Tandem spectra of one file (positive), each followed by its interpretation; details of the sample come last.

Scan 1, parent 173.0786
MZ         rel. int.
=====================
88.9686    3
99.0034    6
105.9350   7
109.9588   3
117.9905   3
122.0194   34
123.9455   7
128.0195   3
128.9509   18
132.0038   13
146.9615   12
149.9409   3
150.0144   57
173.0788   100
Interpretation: Ion formula probably C6H14NaO4+. The call may need more than this one scan. Much of the strong signal is not assigned to this ion. RT 39 s.

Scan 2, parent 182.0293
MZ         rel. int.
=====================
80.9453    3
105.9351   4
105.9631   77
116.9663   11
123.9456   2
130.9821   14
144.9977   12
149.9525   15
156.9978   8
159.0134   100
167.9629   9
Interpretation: Likely inorganic or metal-containing ion. Estimated probability 0.80. RT 44 s.

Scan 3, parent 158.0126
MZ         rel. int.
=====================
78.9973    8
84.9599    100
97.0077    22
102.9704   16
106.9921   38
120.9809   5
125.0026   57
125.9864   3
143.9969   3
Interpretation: Likely calcium adduct ion: CaC4H8NO3+. Estimated probability 0.75. RT 43 s.

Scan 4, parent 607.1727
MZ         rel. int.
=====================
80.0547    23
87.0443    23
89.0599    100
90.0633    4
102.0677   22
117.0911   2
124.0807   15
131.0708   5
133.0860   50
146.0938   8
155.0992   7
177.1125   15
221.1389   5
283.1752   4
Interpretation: Low-mass fragments fit 131.0708 C6H11O3+, 89.0599 C4H9O2+, 87.0443 C4H7O2+. Commonly read as 89.0599 (polyethylene glycol unit), though other structures fit. Formula: undetermined. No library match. RT 431 s.

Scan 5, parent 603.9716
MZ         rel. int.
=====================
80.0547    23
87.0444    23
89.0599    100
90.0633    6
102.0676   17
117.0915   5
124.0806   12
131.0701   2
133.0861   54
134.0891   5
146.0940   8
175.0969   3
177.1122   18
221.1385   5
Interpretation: Low-mass fragments fit 89.0599 C4H9O2+, 87.0444 C4H7O2+. Commonly read as 89.0599 (polyethylene glycol unit), though other structures fit. Formula: undetermined. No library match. RT 432 s.

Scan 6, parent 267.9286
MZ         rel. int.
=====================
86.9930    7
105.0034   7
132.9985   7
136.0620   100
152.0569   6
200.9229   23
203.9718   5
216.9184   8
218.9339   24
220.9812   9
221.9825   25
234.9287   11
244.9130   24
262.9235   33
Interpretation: Likely inorganic or metal-containing ion. Estimated probability 0.80. RT 38 s.

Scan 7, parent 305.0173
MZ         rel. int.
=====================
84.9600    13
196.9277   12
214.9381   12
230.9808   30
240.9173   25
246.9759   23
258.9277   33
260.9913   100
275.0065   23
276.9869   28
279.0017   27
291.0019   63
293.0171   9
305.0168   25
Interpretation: Mass differences fit C2H4 to 276.9869, CH2O to 275.0065. Formula: undetermined. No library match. RT 42 s.

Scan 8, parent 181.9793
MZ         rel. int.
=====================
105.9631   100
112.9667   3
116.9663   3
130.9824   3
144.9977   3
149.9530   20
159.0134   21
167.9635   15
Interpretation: Likely inorganic or metal-containing ion. Estimated probability 0.80. RT 42 s.

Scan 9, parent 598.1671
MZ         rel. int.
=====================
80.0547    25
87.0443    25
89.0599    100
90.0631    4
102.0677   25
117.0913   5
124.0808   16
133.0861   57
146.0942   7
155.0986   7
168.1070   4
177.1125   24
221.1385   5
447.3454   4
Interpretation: Low-mass fragments fit 89.0599 C4H9O2+, 87.0443 C4H7O2+. Commonly read as 89.0599 (polyethylene glycol unit), though other structures fit. Formula: undetermined. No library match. RT 430 s.

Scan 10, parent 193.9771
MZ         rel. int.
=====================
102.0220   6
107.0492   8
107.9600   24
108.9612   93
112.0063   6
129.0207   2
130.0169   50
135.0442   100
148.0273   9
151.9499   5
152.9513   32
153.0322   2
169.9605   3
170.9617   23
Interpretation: Likely inorganic or metal-containing ion. Estimated probability 0.80. RT 39 s.

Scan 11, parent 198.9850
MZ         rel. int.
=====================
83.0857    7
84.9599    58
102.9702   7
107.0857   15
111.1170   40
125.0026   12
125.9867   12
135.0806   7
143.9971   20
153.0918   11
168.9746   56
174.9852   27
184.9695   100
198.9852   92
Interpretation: Likely calcium adduct ion: CaC5H7N2O2S+. Estimated probability 0.64. RT 46 s.

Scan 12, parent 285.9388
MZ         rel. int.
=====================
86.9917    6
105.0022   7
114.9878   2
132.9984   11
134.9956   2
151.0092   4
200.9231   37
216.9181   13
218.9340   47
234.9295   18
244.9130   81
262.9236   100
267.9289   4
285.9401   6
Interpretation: Likely inorganic or metal-containing ion. Estimated probability 0.80. RT 36 s.

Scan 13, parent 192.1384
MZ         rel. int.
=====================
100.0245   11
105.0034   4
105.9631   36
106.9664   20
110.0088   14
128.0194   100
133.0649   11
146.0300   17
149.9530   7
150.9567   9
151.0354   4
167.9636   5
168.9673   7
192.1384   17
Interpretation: Ion formula probably C12H18NO+. A better scan would help confirm this. Much of the strong signal is not assigned to this ion. RT 40 s.

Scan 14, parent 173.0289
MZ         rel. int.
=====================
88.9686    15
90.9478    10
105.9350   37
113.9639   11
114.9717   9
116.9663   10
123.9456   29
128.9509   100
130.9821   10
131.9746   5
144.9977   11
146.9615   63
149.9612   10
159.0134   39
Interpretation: Likely inorganic or metal-containing ion. Estimated probability 0.80. RT 51 s.

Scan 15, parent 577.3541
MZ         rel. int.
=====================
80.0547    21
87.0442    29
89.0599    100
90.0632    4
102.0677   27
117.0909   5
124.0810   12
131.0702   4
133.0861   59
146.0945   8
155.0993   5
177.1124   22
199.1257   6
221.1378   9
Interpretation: Ion formula probably C36H49O6+. This ion alone may not settle the call. Estimated probability 0.59. RT 428 s.
Fragment ions: m/z 87.0442 C4H7O2+; m/z 117.0909 C6H13O2+; m/z 131.0702 C6H11O3+

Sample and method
Acquired on: Q-Exactive
Method: Q-Exactive LC-MS/MS
Run type: blank
Project: DOM Scripps Pier - 02162016
